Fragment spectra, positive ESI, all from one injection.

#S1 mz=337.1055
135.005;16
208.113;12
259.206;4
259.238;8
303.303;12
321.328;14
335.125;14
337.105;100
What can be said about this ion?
Best ion formula, uncertain: C18H18NaO5+. Observed at 513 s.

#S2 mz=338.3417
107.085;3 C8H11+
113.132;12 C8H17+
215.156;9
232.974;7
268.265;10 C17H34NO+
303.303;9 C22H39+
321.321;11
338.343;100 precursor
Identity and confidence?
Best ion formula, uncertain: C22H44NO+. Observed at 522 s.

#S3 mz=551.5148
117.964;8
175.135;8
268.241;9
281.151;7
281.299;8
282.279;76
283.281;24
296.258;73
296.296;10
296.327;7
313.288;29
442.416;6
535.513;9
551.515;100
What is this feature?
Tentative formulas, best first: C34H67N2O3+ (63% of fragment height). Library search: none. Observed at 518 s.

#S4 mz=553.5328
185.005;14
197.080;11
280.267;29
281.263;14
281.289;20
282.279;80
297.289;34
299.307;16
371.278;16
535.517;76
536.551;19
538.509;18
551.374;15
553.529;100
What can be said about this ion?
Tentative formulas, best first: C34H69N2O3+ (50% of fragment height). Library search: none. Observed at 511 s.

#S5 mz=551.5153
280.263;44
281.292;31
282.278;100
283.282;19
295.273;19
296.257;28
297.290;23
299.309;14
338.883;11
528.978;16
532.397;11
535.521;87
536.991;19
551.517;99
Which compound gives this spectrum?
Tentative formulas, best first: C34H67N2O3+ (48% of fragment height). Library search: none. Observed at 514 s.

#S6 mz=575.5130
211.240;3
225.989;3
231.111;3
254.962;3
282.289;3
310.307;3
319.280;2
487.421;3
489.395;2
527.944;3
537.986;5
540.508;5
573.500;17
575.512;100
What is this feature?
Tentative formulas, best first: C36H67N2O3+ (53% of fragment height). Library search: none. Observed at 512 s.

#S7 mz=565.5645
281.305;16
281.347;5
282.280;56 C18H36NO+
283.286;19
299.312;13
309.335;10
310.310;57 C20H40NO+
311.310;10
312.312;8
327.340;35 C20H43N2O+
328.352;5
394.860;5
536.747;5
565.569;100 precursor
Identity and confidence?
Tentatively N-[2-(hexadecanoylamino)ethyl]octadecanamide, CCCCCCCCCCCCCCCCCC(=O)NCCNC(=O)CCCCCCCCCCCCCCC or a related isomer (C36H72N2O2, [M+H]+). This scan alone may not settle the call. Observed at 514 s.
Candidates for C36H72N2O2 [M+H]+, with the chance of each: N-[2-(hexadecanoylamino)ethyl]octadecanamide, CCCCCCCCCCCCCCCCCC(=O)NCCNC(=O)CCCCCCCCCCCCCCC (0.69) | other (0.31)

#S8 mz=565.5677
90.972;9
97.100;11 C7H13+
281.302;10
282.281;100 C18H36NO+
283.064;12
283.283;9
299.295;9 C19H39O2+
309.331;23
310.314;48 C20H40NO+
327.338;12 C20H43N2O+
487.890;9
531.927;13
563.367;12
565.567;62 precursor
Best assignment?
Tentatively N-[2-(hexadecanoylamino)ethyl]octadecanamide, CCCCCCCCCCCCCCCCCC(=O)NCCNC(=O)CCCCCCCCCCCCCCC or a related isomer (C36H72N2O2, [M+H]+). This scan alone may not settle the call. Observed at 512 s.
Candidates for C36H72N2O2 [M+H]+, with the chance of each: N-[2-(hexadecanoylamino)ethyl]octadecanamide, CCCCCCCCCCCCCCCCCC(=O)NCCNC(=O)CCCCCCCCCCCCCCC (0.69) | other (0.31)

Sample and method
Instrument: maXis
Sample: method: C18 reverse phase, ESI positive, maXis; run type: blank
Title: Shiseido skin samples
